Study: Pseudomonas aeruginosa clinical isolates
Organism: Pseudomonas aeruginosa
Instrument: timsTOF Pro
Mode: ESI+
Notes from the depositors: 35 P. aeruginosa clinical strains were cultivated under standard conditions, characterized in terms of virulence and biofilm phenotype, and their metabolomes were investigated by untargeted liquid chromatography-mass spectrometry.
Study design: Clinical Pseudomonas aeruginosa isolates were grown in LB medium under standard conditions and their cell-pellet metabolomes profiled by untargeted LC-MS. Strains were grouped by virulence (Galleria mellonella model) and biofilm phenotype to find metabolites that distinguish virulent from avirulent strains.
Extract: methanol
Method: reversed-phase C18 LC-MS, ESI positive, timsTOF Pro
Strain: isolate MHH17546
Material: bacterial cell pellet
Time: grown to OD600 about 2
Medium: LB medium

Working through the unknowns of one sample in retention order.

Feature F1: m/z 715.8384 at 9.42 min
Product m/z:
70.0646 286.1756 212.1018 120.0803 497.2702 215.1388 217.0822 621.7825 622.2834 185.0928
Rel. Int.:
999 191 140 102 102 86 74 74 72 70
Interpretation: By mass alone: 120.0803 C8H10N+, 70.0646 C4H8N+. Commonly read as 70.0646 (proline immonium), though other structures fit. No formula scored well. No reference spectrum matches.

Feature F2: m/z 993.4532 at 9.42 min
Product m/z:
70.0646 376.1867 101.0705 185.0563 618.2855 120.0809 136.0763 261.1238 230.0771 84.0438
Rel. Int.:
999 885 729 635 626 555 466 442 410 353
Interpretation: By mass alone: 136.0763 C8H10NO+, 120.0809 C8H10N+, 101.0705 C4H9N2O+, 84.0438 C4H6NO+, 70.0646 C4H8N+. Commonly read as 136.0763 (tyrosine immonium), 120.0809 (phenylalanine immonium), 84.0438 (glutamate or glutamine fragment), though other structures fit. No formula scored well. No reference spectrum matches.

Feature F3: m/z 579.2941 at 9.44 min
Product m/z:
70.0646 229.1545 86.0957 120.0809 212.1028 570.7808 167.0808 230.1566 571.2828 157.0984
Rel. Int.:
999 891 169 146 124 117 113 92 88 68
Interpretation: By mass alone: 120.0809 C8H10N+, 70.0646 C4H8N+. Commonly read as 70.0646 (proline immonium), though other structures fit. No formula scored well. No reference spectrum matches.

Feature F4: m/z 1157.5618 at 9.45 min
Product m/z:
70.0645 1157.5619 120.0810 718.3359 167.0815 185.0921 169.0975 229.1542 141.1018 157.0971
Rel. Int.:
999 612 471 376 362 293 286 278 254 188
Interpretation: By mass alone: 169.0975 C8H13N2O2+, 167.0815 C8H11N2O2+, 157.0971 C7H13N2O2+, 120.0810 C8H10N+, 70.0645 C4H8N+. Commonly read as 120.0810 (phenylalanine immonium), 70.0645 (proline immonium), though other structures fit. No formula scored well. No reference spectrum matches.

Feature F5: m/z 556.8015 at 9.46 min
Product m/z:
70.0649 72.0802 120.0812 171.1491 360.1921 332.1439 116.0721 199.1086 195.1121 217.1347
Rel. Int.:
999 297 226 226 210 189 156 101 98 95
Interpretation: By mass alone: 171.1491 C9H19N2O+, 120.0812 C8H10N+, 72.0802 C4H10N+, 70.0649 C4H8N+. Commonly read as 120.0812 (phenylalanine immonium), 70.0649 (proline immonium), though other structures fit. No formula scored well. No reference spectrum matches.

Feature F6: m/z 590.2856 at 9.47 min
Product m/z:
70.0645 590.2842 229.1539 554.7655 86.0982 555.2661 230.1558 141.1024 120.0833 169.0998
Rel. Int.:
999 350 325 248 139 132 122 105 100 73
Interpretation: By mass alone: 141.1024 C7H13N2O+. No formula scored well. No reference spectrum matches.

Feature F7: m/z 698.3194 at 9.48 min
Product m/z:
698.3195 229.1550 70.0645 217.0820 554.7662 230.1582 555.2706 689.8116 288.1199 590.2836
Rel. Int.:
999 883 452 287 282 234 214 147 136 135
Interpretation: No formula scored well. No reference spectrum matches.

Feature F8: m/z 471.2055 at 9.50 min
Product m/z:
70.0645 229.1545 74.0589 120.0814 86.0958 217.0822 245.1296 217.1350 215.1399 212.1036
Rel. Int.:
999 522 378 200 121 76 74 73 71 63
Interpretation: By mass alone: 120.0814 C8H10N+, 86.0958 C5H12N+. Commonly read as 120.0814 (phenylalanine immonium), though other structures fit. No formula scored well. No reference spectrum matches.

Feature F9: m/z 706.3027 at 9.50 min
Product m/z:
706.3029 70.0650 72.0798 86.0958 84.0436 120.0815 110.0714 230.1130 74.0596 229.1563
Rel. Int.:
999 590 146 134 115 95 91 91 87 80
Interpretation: By mass alone: 110.0714 C5H8N3+, 86.0958 C5H12N+, 74.0596 C3H8NO+, 70.0650 C4H8N+. Commonly read as 110.0714 (histidine immonium), 86.0958 (leucine or isoleucine immonium), 70.0650 (proline immonium), though other structures fit. No formula scored well. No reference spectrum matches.

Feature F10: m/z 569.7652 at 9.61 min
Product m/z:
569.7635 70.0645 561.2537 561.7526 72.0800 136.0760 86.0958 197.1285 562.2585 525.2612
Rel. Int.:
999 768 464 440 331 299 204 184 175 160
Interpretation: By mass alone: 136.0760 C8H10NO+. Commonly read as 136.0760 (tyrosine immonium), though other structures fit. No formula scored well. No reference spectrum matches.

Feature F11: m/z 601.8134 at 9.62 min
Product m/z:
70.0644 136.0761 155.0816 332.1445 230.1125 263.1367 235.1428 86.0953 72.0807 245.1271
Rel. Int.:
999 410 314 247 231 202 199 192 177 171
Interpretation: By mass alone: 155.0816 C7H11N2O2+, 136.0761 C8H10NO+, 72.0807 C4H10N+. Commonly read as 136.0761 (tyrosine immonium), though other structures fit. No formula scored well. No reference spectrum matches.

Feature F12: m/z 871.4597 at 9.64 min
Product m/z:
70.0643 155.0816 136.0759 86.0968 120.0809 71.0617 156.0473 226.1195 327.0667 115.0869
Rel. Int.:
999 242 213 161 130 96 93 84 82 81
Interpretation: By mass alone: 155.0816 C7H11N2O2+, 136.0759 C8H10NO+, 120.0809 C8H10N+, 115.0869 C5H11N2O+, 86.0968 C5H12N+. Commonly read as 136.0759 (tyrosine immonium), 86.0968 (leucine or isoleucine immonium), though other structures fit. No formula scored well. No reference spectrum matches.

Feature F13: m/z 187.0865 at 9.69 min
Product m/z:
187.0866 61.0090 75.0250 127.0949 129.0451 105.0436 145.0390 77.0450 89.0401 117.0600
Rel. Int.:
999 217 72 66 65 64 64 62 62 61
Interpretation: Precursor loses C3H6 to 145.0390. Ion formula probably C11H11N2O+.

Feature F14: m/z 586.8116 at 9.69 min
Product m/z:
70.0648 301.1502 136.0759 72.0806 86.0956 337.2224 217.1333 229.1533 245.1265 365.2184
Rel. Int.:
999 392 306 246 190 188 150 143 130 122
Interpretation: By mass alone: 136.0759 C8H10NO+, 72.0806 C4H10N+, 70.0648 C4H8N+. Commonly read as 136.0759 (tyrosine immonium), 70.0648 (proline immonium), though other structures fit. No formula scored well. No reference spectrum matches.

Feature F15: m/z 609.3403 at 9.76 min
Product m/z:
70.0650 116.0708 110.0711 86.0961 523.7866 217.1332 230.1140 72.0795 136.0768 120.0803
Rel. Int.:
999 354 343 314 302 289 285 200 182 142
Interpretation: By mass alone: 120.0803 C8H10N+, 116.0708 C5H10NO2+, 110.0711 C5H8N3+, 86.0961 C5H12N+, 70.0650 C4H8N+. Commonly read as 110.0711 (histidine immonium), 86.0961 (leucine or isoleucine immonium), 70.0650 (proline immonium), though other structures fit. No formula scored well. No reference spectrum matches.
